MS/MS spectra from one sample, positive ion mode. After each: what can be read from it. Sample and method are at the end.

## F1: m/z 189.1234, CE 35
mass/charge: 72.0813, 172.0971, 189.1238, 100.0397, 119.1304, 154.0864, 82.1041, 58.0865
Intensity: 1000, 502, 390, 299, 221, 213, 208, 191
ann: C4H10N+, C8H14NO3+ loss of NH3, precursor, C4H6NO2+ loss of C4H11NO, -, C8H12NO2+ loss of H2O + NH3, -, -
Assignment: Tentatively Succinate acylated putrescine, NCCCCNC(=O)CCC(=O)O (C8H16N2O3, [M+H]+). (p = 0.54). RT = 388 s.
Chance of each structure for C8H16N2O3 [M+H]+: Succinate acylated putrescine, NCCCCNC(=O)CCC(=O)O, p=0.54 | something else, p=0.46

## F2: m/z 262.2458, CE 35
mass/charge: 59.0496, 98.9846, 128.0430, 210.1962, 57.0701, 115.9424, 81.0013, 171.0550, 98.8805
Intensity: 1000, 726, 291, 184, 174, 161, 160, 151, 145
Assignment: Composition C15H33O3+; not identified further. What was isolated is the M+1 isotope of that ion. RT = 388 s

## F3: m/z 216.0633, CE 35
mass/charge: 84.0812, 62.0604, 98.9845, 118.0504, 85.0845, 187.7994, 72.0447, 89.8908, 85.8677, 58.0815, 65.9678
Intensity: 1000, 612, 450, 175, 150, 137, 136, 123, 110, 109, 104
ann: C5H10N+, C2H8NO+, H4O4P+, C4H8NO3+ loss of CH7O3P, -, -, C3H6NO+, -, -, -, -
Assignment: Tentatively glycerol-3-phosphoethanolamine, NCCOP(=O)(O)OCC(O)CO (C5H14NO6P, [M+H]+). A better scan would help confirm this. (p = 0.62). RT = 389 s.
Chance of each structure for C5H14NO6P [M+H]+: glycerol-3-phosphoethanolamine, NCCOP(=O)(O)OCC(O)CO, p=0.62 | something else, p=0.38

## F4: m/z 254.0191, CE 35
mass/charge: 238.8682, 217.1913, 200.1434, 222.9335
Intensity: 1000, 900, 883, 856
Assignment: Composition C5H14KNO6P+; not identified further. Another ion of the same compound would help confirm this. Much of the strong signal is not assigned to this ion. RT = 390 s

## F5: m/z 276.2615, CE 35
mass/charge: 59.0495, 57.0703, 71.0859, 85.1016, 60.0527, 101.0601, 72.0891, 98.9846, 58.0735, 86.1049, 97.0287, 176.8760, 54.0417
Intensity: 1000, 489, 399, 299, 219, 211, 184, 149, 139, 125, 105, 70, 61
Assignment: C16H35O3+; most likely C16H34O3 as [M+H]+. No structure assigned. What was isolated is the M+1 isotope of that ion. (p = 0.92). RT = 390 s

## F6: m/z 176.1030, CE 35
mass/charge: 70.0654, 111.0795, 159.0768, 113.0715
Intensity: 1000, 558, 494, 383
ann: C4H8N+, -, C6H11N2O3+ loss of NH3, C5H9N2O+ loss of CH5NO2
Assignment: Tentatively Citrulline, NC(=O)NCCCC(N)C(=O)O (C6H13N3O3, [M+H]+). (p = 0.61). RT = 390 s.
Chance of each structure for C6H13N3O3 [M+H]+: Citrulline, NC(=O)NCCCC(N)C(=O)O, p=0.61 | something else, p=0.39

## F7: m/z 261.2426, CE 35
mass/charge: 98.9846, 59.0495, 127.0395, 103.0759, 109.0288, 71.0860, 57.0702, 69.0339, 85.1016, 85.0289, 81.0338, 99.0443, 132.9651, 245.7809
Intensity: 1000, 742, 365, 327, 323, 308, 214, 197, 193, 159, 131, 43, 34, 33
ann: -, C3H7O+, -, C5H11O2+, -, C5H11+, C4H9+, C4H5O+, C6H13+, -, -, -, -, -
Assignment: Composition C15H33O3+; not identified further. (p = 0.98). RT = 391 s

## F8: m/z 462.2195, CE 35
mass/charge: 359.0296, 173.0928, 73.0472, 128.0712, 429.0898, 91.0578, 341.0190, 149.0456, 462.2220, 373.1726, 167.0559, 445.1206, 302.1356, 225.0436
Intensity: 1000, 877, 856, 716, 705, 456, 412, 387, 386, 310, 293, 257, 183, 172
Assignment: Reads as siloxane background ion. (p = 0.95). RT = 391 s

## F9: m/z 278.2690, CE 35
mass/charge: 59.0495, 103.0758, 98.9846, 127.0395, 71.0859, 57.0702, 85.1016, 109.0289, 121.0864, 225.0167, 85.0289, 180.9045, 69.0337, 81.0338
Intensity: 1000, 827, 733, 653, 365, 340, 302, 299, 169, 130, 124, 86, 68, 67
ann: C3H7O+, C5H11O2+, -, -, C5H11+, C4H9+, C6H13+, -, C5H13O3+, -, -, -, C4H5O+, -
Assignment: Tentatively 1-[2-(2-methoxyethoxy)ethoxy]decane, CCCCCCCCCCOCCOCCOC or a related isomer (C15H32O3, [M+NH4]+). (p = 0.63). RT = 391 s.
Chance of each structure for C15H32O3 [M+NH4]+: 1-[2-(2-methoxyethoxy)ethoxy]decane, CCCCCCCCCCOCCOCCOC, p=0.63 | something else, p=0.37

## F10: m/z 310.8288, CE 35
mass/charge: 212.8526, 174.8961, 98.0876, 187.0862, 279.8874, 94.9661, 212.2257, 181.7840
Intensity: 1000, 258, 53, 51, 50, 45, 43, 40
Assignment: Reads as inorganic or metal-containing ion. (p = 0.65). RT = 391 s

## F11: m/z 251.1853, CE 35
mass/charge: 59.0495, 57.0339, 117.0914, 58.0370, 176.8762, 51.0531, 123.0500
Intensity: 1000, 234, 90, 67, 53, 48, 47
ann: C3H7O+, C3H5O+, C6H13O2+, -, -, -, -
Assignment: Tentatively Tetrapropylene glycol, CC(O)COC(C)COC(C)COC(C)CO (C12H26O5, [M+H]+). Class: Organooxygen compounds. (p = 0.53). RT = 392 s.
Chance of each structure for C12H26O5 [M+H]+: Tetrapropylene glycol, CC(O)COC(C)COC(C)COC(C)CO, p=0.53 | CC(O)COC(C)COCC(C)OCC(C)O, p=0.06 | 1-[2-[2-(2-hydroxypropoxy)propoxy]propoxy]propan-2-ol, CC(O)COCC(C)OCC(C)OCC(C)O, p=0.05 | CC(O)COCC(C)OC(C)COCC(C)O, p=0.05 | 3-[3-[3-(3-hydroxypropoxy)propoxy]propoxy]propan-1-ol, OCCCOCCCOCCCOCCCO, p=0.05 | something else, p=0.26

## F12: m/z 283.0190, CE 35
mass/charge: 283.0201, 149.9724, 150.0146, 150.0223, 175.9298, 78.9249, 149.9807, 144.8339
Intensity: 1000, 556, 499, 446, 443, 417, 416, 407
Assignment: Composition C6H13NaO9P+; not identified further. Another ion of the same compound would help confirm this. RT = 392 s

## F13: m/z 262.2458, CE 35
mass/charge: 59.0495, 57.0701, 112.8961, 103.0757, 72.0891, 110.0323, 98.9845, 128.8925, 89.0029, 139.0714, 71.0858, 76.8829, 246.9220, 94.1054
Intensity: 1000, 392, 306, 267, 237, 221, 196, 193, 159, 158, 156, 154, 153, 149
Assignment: Composition C15H33O3+; not identified further. What was isolated is the M+1 isotope of that ion. RT = 393 s

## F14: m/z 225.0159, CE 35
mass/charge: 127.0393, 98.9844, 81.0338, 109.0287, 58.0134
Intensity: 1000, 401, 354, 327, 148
ann: C6H7O3+ loss of H3PO4, H4O4P+, C5H5O+, C6H5O2+, -
Assignment: C6H10O7P+; most likely C6H9O7P as [M+H]+. No structure assigned. (p = 0.75). RT = 393 s.
Chance of each structure: O=C1C=CC(C(O)COP(=O)(O)O)O1 as [M+H]+, p=0.15 | O=CC1C(=O)OCC1COP(=O)(O)O as [M+H]+, p=0.05 | Glucose 6-phosphate, O=CC(O)C(O)C(O)C(O)COP(=O)(O)O as [M+H-2H2O]+, p=0.04 | something else, p=0.76

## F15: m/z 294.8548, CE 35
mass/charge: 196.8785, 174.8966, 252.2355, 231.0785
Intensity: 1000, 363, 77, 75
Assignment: Reads as inorganic or metal-containing ion. A better scan would help confirm this. (p = 0.78). RT = 393 s

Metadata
Source: Vibrio cholerae
Mass spectrometer: Thermo Fusion Orbitrap
Study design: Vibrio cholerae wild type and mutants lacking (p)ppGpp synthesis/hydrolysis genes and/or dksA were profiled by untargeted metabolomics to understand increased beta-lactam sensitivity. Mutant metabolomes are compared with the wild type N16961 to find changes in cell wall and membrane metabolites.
Sample: method: hilic pos; material: bacterial cells; strain: N16961 background
Project: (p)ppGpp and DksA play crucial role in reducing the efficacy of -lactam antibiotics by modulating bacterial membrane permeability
